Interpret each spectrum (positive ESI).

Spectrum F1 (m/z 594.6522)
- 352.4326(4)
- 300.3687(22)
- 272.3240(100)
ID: Ion formula probably C40H84NO+. Much of the strong signal is not assigned to this ion. Elutes at 74.1 min.

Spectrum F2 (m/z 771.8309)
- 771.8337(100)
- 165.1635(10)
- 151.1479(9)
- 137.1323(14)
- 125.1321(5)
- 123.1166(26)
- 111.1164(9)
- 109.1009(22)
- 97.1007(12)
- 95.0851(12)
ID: Fragments with one fitting formula: 165.1635 C12H21+, 151.1479 C11H19+, 137.1323 C10H17+, 125.1321 C9H17+, 123.1166 C9H15+, 111.1164 C8H15+, 109.1009 C8H13+, 97.1007 C7H13+, 95.0851 C7H11+. No confident formula. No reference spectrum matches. Elutes at 74.1 min.

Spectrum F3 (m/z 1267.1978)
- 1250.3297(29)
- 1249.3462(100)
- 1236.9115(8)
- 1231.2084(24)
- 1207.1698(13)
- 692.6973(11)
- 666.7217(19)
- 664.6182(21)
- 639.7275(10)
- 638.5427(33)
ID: Ion formula probably C86H156NO4+. This ion alone may not settle the call. Much of the strong signal is not assigned to this ion. Elutes at 74.2 min.

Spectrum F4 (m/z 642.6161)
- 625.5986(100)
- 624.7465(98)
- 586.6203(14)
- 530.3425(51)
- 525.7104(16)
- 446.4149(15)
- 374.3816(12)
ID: Ion formula probably C43H80NO2+. Elutes at 74.2 min.

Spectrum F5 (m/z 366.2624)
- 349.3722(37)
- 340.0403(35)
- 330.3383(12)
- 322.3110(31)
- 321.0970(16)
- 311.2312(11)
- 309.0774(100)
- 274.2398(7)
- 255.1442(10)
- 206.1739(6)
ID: Ion formula probably C21H36NO4+. Elutes at 74.3 min.

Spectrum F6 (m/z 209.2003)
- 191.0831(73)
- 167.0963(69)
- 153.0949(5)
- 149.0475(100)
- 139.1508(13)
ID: Ion formula C13H25N2+; adduct and structure open. This scan alone may not settle the call. Much of the strong signal is not assigned to this ion. Elutes at 74.3 min.

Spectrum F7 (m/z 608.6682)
- 608.6693(100) "C41H86NO+ precursor"
- 591.6620(1)
- 590.6588(4) "C41H84N+ (H2O lost)"
- 520.5806(1) "C36H74N+ (C5H12O lost)"
- 436.4867(1) "C30H62N+"
- 356.3874(1) "C23H50NO+"
- 352.3933(5) "C24H50N+"
- 300.3253(1) "C19H42NO+"
- 296.3307(4) "C20H42N+"
- 282.3151(11) "C19H40N+"
ID: Ion formula probably C41H86NO+. This scan alone may not settle the call. Confidence 0.78. Elutes at 74.4 min.

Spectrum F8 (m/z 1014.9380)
- 997.9540(41)
- 715.7335(80) "C49H95O2+"
- 687.6987(100) "C47H91O2+"
- 659.6704(73) "C45H87O2+"
- 631.6351(11) "C43H83O2+"
- 603.6029(27)
ID: Ion formula probably C65H124NO6+. Elutes at 74.4 min.

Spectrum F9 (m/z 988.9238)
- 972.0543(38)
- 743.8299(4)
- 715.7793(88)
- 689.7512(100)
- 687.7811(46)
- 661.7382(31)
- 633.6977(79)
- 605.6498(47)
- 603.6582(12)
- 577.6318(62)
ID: C63H122NO6+; most likely C63H118O6 as [M+NH4]+. No structure assigned. Elutes at 74.4 min.

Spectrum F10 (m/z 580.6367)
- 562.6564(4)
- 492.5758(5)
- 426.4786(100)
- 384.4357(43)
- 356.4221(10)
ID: Ion formula C39H82NO+; adduct and structure open. This scan alone may not settle the call. Elutes at 74.7 min.

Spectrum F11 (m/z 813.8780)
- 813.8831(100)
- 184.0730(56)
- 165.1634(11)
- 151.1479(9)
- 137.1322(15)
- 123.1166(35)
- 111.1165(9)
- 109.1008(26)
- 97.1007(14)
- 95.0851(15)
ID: Fragments with one fitting formula: 165.1634 C12H21+, 151.1479 C11H19+, 137.1322 C10H17+, 123.1166 C9H15+, 111.1165 C8H15+, 109.1008 C8H13+, 97.1007 C7H13+, 95.0851 C7H11+. No confident formula. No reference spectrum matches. Elutes at 74.8 min.

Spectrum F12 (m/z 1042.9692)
- 1025.9745(26)
- 743.7585(8)
- 715.7159(72)
- 687.6887(100)
- 659.6665(6) "C45H87O2+"
- 631.6179(5)
ID: Ion formula probably C67H128NO6+. Confidence 0.69. Elutes at 74.9 min.

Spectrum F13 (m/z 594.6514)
- 538.5905(100) "C36H76NO+ (C4H8 lost)"
- 520.5800(10) "C36H74N+ (C4H10O lost)"
- 282.3149(17) "C19H40N+"
ID: Ion formula probably C40H84NO+. Class: Organonitrogen compounds. Confidence 0.85. Elutes at 75.1 min.
Chance of each structure for C40H83NO [M+H]+: CCCCCCCCCCCCCCCCCC[N+]([O-])(CCCCCCCCCCCCCCCCCC)C(C)(C)C (in silico): 5%; N-butyl-N-octadecyloctadecan-1-amine oxide, CCCCCCCCCCCCCCCCCC[N+]([O-])(CCCC)CCCCCCCCCCCCCCCCCC: 5%; other: 90%

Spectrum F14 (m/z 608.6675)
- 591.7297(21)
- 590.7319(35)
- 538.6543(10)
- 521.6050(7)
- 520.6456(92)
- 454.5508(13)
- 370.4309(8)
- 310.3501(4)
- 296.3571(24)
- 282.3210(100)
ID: Ion formula C41H86NO+; adduct and structure open. This scan alone may not settle the call. Elutes at 75.4 min.

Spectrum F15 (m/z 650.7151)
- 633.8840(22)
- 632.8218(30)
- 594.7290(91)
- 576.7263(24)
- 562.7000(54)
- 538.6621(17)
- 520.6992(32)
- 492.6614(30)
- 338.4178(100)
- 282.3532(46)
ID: Reads as inorganic or metal-containing ion. Confidence 0.65. Elutes at 75.4 min.

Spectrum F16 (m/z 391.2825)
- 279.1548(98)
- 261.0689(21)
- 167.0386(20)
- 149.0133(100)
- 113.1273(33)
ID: C24H39O4+; most likely C24H38O4 as [M+H]+. No structure assigned. Much of the strong signal is not assigned to this ion. Elutes at 75.5 min.

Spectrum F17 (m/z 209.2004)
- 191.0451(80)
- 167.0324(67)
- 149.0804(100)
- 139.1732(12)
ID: Ion formula C13H25N2+; adduct and structure open. This scan alone may not settle the call. Much of the strong signal is not assigned to this ion. Elutes at 75.5 min.

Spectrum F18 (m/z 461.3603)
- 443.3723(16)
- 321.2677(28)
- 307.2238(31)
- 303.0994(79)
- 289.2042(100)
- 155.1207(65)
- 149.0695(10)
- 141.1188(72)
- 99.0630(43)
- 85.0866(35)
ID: Ion formula C29H49O4+; adduct and structure open. This scan alone may not settle the call. Much of the strong signal is not assigned to this ion. Elutes at 75.8 min.

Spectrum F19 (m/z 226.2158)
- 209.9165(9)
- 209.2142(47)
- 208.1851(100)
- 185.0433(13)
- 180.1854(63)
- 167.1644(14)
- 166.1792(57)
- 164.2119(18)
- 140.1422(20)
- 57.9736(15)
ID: Ion formula probably C14H28NO+. This scan alone may not settle the call. Elutes at 75.8 min.

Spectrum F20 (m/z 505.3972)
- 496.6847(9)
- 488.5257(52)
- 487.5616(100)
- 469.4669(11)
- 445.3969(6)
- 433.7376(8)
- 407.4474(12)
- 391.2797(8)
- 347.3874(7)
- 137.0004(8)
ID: Ion formula probably C30H53N2O4+. This scan alone may not settle the call. Elutes at 75.9 min.

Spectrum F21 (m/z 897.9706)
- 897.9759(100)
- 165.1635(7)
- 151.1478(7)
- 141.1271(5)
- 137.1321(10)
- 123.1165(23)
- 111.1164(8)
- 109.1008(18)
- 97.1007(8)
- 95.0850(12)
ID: Fragments with one fitting formula: 165.1635 C12H21+, 151.1478 C11H19+, 141.1271 C9H17O+, 137.1321 C10H17+, 123.1165 C9H15+, 111.1164 C8H15+, 109.1008 C8H13+, 97.1007 C7H13+, 95.0850 C7H11+. No confident formula. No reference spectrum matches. Elutes at 76.0 min.

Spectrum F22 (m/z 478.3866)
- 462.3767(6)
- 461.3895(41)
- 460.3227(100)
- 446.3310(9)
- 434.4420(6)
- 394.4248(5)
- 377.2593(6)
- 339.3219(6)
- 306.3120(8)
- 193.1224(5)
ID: Ion formula probably C29H52NO4+. Elutes at 76.3 min.

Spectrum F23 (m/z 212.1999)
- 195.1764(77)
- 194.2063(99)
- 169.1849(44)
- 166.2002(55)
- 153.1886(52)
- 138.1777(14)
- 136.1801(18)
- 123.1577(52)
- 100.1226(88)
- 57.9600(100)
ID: Ion formula probably C13H26NO+. Much of the strong signal is not assigned to this ion. Elutes at 76.3 min.

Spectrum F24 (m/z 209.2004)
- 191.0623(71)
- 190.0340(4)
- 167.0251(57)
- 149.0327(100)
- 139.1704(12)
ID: Ion formula C13H25N2+; adduct and structure open. This scan alone may not settle the call. Much of the strong signal is not assigned to this ion. Elutes at 76.5 min.

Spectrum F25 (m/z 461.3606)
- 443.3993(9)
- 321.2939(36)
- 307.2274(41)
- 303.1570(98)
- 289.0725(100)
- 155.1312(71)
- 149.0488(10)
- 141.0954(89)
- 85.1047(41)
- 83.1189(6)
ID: Ion formula probably C29H49O4+. This ion alone may not settle the call. Much of the strong signal is not assigned to this ion. Elutes at 76.7 min.

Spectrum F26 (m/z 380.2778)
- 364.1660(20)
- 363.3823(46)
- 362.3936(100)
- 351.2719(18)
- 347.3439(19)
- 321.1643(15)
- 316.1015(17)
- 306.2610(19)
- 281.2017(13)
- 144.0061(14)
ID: Ion formula probably C22H38NO4+. This scan alone may not settle the call. Elutes at 77.2 min.

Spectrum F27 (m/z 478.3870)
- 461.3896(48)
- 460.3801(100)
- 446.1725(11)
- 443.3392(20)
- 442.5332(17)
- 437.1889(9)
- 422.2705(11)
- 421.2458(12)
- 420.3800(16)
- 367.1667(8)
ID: Ion formula probably C29H52NO4+. Elutes at 77.3 min.

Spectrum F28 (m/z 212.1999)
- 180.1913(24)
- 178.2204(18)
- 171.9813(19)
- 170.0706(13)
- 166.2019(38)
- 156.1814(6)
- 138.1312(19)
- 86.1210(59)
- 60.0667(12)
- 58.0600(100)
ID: Ion formula probably C13H26NO+. This scan alone may not settle the call. Elutes at 77.4 min.

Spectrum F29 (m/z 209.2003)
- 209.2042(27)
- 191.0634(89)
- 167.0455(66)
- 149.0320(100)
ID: Ion formula C13H25N2+; adduct and structure open. This scan alone may not settle the call. Much of the strong signal is not assigned to this ion. Elutes at 77.6 min.

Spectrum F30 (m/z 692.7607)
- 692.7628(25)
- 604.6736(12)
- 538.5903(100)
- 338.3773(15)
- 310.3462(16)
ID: Reads as inorganic or metal-containing ion. This scan alone may not settle the call. Confidence 0.78. Elutes at 77.7 min.

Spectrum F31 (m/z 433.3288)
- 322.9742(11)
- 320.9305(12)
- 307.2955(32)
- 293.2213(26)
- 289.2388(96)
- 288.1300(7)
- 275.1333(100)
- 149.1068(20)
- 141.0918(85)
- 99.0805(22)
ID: Ion formula probably C27H45O4+. This scan alone may not settle the call. Elutes at 77.8 min.

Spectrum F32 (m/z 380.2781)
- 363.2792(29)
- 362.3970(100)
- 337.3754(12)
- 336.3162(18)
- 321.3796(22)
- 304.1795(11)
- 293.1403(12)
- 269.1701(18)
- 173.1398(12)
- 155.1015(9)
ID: Ion formula probably C22H38NO4+. This scan alone may not settle the call. Elutes at 78.3 min.

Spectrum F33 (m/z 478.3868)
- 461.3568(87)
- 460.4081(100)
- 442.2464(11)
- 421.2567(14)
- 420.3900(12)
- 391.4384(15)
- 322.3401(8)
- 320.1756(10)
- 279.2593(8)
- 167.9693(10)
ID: Ion formula probably C29H52NO4+. Elutes at 78.4 min.

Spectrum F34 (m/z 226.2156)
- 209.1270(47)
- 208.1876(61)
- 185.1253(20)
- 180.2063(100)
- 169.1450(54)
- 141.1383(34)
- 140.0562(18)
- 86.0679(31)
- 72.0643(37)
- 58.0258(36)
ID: Ion formula probably C14H28NO+. This scan alone may not settle the call. Elutes at 78.6 min.

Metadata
Organism: Homo sapiens
Mass spectrometer: LTQ Orbitrap Velos
Extract: MPLEx chloroform phase (lipids)
Treatment: icMERS-CoV infection
Material: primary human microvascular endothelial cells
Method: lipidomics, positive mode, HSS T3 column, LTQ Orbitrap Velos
Time: 0 h
Project: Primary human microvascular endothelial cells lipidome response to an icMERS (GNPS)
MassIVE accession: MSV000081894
